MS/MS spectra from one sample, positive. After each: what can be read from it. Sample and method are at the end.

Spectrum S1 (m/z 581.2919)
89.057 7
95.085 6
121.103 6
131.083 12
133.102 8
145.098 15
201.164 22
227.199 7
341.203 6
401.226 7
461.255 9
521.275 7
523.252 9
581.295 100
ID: Mass differences fit C6H12O6 to 401.226. Fragments with one fitting formula: 95.085 C7H11+. Elutes at 253 s.

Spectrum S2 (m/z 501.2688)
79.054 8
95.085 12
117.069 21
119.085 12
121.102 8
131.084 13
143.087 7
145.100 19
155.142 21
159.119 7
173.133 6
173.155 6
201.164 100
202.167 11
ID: Fragments with one fitting formula: 155.142 C10H19O+, 119.085 C9H11+, 117.069 C9H9+, 95.085 C7H11+, 79.054 C6H7+. Elutes at 255 s.

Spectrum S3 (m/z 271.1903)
81.069 25 C6H9+
83.085 3
95.084 100 C7H11+
96.087 13
105.044 2
109.101 40 C8H13+
110.105 3
149.132 4
151.114 4
151.148 50 C11H19+
152.151 3
254.247 3
ID: The ion is C15H27O4+. A better scan would help confirm this. Elutes at 256 s.

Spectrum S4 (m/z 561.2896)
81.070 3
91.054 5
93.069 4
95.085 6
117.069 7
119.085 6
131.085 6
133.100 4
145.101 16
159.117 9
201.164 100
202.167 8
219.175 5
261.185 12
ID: Fragments with one fitting formula: 131.085 C10H11+, 119.085 C9H11+, 95.085 C7H11+, 91.054 C7H7+. Elutes at 256 s.

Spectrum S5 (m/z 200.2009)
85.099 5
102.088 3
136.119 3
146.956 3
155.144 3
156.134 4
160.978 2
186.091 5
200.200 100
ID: The ion is C12H26NO+. A better scan would help confirm this. Elutes at 257 s.

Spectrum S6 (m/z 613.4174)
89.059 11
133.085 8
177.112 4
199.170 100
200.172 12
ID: Fragments with one fitting formula: 133.085 C6H13O3+, 89.059 C4H9O2+. Elutes at 263 s.

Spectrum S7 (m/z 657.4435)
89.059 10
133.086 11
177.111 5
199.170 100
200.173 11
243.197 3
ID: Fragments with one fitting formula: 133.086 C6H13O3+, 89.059 C4H9O2+. Elutes at 263 s.

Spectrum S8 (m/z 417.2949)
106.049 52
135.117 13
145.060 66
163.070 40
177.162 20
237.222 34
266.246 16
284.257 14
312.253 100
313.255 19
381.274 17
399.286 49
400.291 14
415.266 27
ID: C21H41N2O6+; most likely C21H40N2O6 as [M+H]+. No structure assigned. Elutes at 266 s.

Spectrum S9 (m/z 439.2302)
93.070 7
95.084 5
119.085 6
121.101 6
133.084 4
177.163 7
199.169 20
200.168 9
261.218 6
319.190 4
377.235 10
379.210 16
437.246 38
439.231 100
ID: Fragments with one fitting formula: 121.101 C9H13+, 119.085 C9H11+. Elutes at 266 s.

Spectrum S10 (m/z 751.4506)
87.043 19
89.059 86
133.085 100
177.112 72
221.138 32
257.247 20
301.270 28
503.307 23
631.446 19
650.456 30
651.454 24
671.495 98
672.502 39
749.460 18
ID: Fragments with one fitting formula: 133.085 C6H13O3+, 89.059 C4H9O2+, 87.043 C4H7O2+. Often a marker: 133.085 (polyethylene glycol unit), 89.059 (polyethylene glycol unit); isomers are possible. Elutes at 267 s.

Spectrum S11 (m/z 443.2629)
89.059 23 C4H9O2+
91.053 17 C7H7+
95.084 33 C7H11+
105.069 17 C8H9+
107.084 14
119.084 25 C9H11+
121.098 23
133.085 26 C6H13O3+
147.116 39 C11H15+
203.179 100 C15H23+
204.182 17
221.189 14 C15H25O+
263.195 15
323.219 13
ID: Best ion formula, uncertain: C23H39O8+. Elutes at 269 s.
Structure candidates for C23H38O8 [M+H]+, most likely first: Cochliobolin E, CC(=O)OCC1C2C(COC3OC(CO)C(O)C(O)C3O)=C(C)C1(C)CCC2C(C)C (0.11) | not listed (0.89)

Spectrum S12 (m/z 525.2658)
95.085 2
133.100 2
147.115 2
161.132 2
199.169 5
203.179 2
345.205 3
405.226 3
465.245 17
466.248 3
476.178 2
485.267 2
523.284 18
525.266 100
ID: Best ion formula, uncertain: C25H42NaO10+. This ion alone may not settle the call. Elutes at 270 s.

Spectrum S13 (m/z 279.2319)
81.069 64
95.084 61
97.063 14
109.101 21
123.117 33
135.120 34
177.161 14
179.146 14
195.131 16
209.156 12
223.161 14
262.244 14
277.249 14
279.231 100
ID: Fragments with one fitting formula: 109.101 C8H13+, 81.069 C6H9+. Elutes at 270 s.

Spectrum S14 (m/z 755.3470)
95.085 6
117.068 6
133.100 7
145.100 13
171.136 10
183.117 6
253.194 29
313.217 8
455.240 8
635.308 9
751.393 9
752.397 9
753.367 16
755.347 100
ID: Fragments with one fitting formula: 145.100 C11H13+, 133.100 C10H13+, 95.085 C7H11+. Elutes at 273 s.

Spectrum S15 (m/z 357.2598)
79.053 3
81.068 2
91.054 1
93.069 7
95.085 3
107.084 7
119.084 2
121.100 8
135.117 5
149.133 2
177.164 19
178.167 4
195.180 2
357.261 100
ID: Best ion formula, uncertain: C18H38NaO5+. This ion alone may not settle the call. Elutes at 277 s.

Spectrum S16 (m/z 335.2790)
83.085 12 C6H11+
85.098 41
89.059 100
90.063 11
99.116 9 C7H15+
107.069 24 C4H11O3+
133.086 43
134.088 7
141.164 14 C10H21+
151.095 8 C6H15O4+
177.110 16
185.192 16
195.122 57 C8H19O5+
335.279 26 C18H39O5+ (precursor)
ID: C18H39O5+; most likely C18H38O5 as [M+H]+. No structure assigned. A better scan would help confirm this. Elutes at 278 s.
Structure candidates for C18H38O5 [M+H]+, most likely first: 2-[2-[2-(2-decoxyethoxy)ethoxy]ethoxy]ethanol, CCCCCCCCCCOCCOCCOCCOCCO (0.32) | 2-[2-[2-[2-(3-methylnonoxy)ethoxy]ethoxy]ethoxy]ethanol, CCCCCCC(C)CCOCCOCCOCCOCCO (0.05) | 2-[2-[2-[2-(4-methylnonoxy)ethoxy]ethoxy]ethoxy]ethanol, CCCCCC(C)CCCOCCOCCOCCOCCO (0.04) | 2-[2-[2-[2-(6-methylnonoxy)ethoxy]ethoxy]ethoxy]ethanol, CCCC(C)CCCCCOCCOCCOCCOCCO (0.04) | 2-[2-[2-[2-(7-methylnonoxy)ethoxy]ethoxy]ethoxy]ethanol, CCC(C)CCCCCCOCCOCCOCCOCCO (0.03) | not listed (0.52)

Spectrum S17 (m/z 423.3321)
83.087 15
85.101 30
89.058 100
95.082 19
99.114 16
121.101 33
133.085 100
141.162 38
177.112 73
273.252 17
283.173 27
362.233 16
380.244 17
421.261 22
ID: Best ion formula, uncertain: C22H47O7+. A better scan would help confirm this. Elutes at 280 s.

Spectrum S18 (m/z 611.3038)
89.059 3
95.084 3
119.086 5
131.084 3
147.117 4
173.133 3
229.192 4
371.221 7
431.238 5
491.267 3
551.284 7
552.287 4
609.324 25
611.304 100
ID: Mass differences fit C6H12O6 to 431.238. Fragments with one fitting formula: 89.059 C4H9O2+. Elutes at 280 s.

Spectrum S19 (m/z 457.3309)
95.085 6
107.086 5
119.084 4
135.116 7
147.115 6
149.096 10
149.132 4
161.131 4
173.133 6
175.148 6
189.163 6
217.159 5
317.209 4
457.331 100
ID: The ion is C29H45O4+. Elutes at 285 s.

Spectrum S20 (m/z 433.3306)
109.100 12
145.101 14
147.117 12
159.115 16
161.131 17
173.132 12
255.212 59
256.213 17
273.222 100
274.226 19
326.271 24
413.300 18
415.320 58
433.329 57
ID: The ion is C27H45O4+. A better scan would help confirm this. Elutes at 289 s.

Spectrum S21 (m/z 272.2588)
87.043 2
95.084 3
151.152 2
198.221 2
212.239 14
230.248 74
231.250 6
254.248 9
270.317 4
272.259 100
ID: Mass differences fit H2O to 254.248, C2H2O to 230.248. Elutes at 291 s.

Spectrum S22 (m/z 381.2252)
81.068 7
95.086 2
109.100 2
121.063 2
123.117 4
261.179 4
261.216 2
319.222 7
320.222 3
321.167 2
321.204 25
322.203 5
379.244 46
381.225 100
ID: The ion is C19H34NaO6+. A better scan would help confirm this. Elutes at 295 s.

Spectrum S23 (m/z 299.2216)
81.069 21 C6H9+
83.083 21
94.981 9
95.084 100 C7H11+
96.089 12
97.101 22 C7H13+
109.100 69 C8H13+
111.118 13
123.116 40 C9H15+
137.131 17 C10H17+
179.177 27
257.257 13
263.237 10
282.276 30
ID: C17H31O4+; most likely C17H30O4 as [M+H]+. No structure assigned. A better scan would help confirm this. Elutes at 296 s.

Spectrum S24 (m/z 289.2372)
85.100 11 C6H13+
95.083 4
109.100 4
183.173 9 C12H23O+
227.200 100 C14H27O2+ loss of C2H6O2
228.205 15
ID: [M+H]+ of C16H32O4; probably Diethylene glycol monolaurate, CCCCCCCCCCCC(=O)OCCOCCO or a near isomer. Likely class: Fatty Acyls. Elutes at 308 s.
Structure candidates for C16H32O4 [M+H]+, most likely first: Diethylene glycol monolaurate, CCCCCCCCCCCC(=O)OCCOCCO (0.74) | not listed (0.26)

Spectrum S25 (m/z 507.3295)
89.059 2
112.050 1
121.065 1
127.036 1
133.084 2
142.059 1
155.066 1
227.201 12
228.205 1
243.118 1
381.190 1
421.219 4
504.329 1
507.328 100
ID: Fragments with one fitting formula: 112.050 C4H6N3O+, 89.059 C4H9O2+. Often a marker: 89.059 (polyethylene glycol unit); isomers are possible. Elutes at 312 s.

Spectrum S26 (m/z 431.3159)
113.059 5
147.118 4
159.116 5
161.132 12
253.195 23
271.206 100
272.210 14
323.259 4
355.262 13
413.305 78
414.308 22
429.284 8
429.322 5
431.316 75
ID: Mass differences fit H2O to 413.305. Fragments with one fitting formula: 161.132 C12H17+, 159.116 C12H15+, 113.059 C6H9O2+. Elutes at 314 s.

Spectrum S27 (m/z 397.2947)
85.100 30 C6H13+
89.059 72
91.053 9 C7H7+
107.071 9
121.064 56 C8H9O+
133.085 38
165.090 28 C10H13O2+
209.118 19
210.125 13 C12H18O3+•
247.203 19
271.151 100
272.154 11
291.236 17
395.236 14
ID: The ion is C23H41O5+. Elutes at 316 s.

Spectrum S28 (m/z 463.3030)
95.084 2 C7H11+
122.070 1
149.095 1 C10H13O+
149.133 1
156.074 1
165.091 6 C10H13O2+
166.095 3
179.140 1 C10H20NaO+
205.195 1
215.087 1 C8H16NaO5+
227.199 12 C14H27O2+
228.202 2
405.261 2
463.303 100
ID: Best ion formula, uncertain: C25H44NaO6+. This ion alone may not settle the call. Elutes at 317 s.

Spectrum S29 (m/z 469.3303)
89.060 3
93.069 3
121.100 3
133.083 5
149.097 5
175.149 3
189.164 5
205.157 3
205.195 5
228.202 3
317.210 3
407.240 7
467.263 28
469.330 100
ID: Fragments with one fitting formula: 121.100 C9H13+, 93.069 C7H9+, 89.060 C4H9O2+. Elutes at 317 s.

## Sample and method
Source: Homo sapiens
Instrument: maXis
Method: maXis QTOF LC-MS
Dataset: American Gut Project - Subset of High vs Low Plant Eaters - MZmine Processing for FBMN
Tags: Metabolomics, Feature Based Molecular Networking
